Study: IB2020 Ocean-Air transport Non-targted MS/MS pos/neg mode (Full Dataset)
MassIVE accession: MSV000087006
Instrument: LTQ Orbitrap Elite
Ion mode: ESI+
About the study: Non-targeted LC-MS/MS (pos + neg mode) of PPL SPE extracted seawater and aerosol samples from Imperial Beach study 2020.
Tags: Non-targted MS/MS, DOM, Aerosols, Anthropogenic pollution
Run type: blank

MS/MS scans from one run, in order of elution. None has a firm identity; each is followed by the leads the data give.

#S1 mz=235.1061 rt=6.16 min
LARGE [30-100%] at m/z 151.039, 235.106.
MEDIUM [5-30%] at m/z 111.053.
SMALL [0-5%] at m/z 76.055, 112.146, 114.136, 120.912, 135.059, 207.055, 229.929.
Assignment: Ion C12H15N2O3+, likely [M+H]+ of C12H14N2O3; structure open. A better scan would help confirm this. Estimated probability 0.71.

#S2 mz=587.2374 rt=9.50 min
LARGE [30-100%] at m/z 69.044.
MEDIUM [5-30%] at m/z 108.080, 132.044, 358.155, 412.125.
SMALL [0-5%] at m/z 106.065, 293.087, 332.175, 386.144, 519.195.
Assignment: No formula scored well. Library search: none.

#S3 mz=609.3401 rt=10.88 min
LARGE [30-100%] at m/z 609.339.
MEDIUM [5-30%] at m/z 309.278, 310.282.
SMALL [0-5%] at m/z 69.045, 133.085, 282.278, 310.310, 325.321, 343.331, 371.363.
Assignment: The ion is C34H50NaO8+. Another ion of the same compound would help confirm this.

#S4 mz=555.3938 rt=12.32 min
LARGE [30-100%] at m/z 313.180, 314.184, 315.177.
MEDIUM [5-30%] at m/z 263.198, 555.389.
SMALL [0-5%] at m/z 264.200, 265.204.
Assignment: Ion formula probably C30H58NaO5S+. The selected precursor is its M+2 isotope peak.
